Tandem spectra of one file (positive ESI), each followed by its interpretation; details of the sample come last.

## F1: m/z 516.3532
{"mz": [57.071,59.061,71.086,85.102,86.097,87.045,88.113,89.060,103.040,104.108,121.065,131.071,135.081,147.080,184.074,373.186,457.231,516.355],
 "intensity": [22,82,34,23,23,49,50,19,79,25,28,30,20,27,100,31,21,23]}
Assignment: Fragments with one fitting formula: 104.108 C5H14NO+, 103.040 C4H7O3+, 89.060 C4H9O2+, 88.113 C5H14N+, 87.045 C4H7O2+, 86.097 C5H12N+, 85.102 C6H13+, 71.086 C5H11+, 59.061 C2H7N2+, 57.071 C4H9+. Possible markers: 104.108 (choline), 89.060 (polyethylene glycol unit). Eluted at 3.1 min.

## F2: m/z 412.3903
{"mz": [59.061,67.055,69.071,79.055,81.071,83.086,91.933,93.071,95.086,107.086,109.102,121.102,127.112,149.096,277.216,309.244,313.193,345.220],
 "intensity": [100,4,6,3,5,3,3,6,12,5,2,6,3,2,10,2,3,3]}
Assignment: Fragments with one fitting formula: 121.102 C9H13+, 95.086 C7H11+, 93.071 C7H9+, 69.071 C5H9+, 59.061 C2H7N2+. Tentative formulas, best first: C24H50N3O2+ (80% of fragment height). Eluted at 4.1 min.

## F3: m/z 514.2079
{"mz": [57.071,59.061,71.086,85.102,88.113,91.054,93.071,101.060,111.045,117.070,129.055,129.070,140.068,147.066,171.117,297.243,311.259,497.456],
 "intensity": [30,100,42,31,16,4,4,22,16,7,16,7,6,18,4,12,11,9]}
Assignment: Fragments with one fitting formula: 129.070 C10H9+, 117.070 C9H9+, 88.113 C5H14N+, 85.102 C6H13+, 71.086 C5H11+, 59.061 C2H7N2+, 57.071 C4H9+. Eluted at 3.0 min.

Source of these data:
Organism: Homo sapiens
Acquired on: Q-Exactive
Study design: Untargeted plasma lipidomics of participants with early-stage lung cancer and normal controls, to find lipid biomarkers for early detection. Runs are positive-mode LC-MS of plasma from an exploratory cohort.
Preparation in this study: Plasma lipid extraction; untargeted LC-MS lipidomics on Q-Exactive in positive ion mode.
Clinical group: early-stage lung cancer
Method: positive mode LC-MS, Q-Exactive
Material: plasma
Study: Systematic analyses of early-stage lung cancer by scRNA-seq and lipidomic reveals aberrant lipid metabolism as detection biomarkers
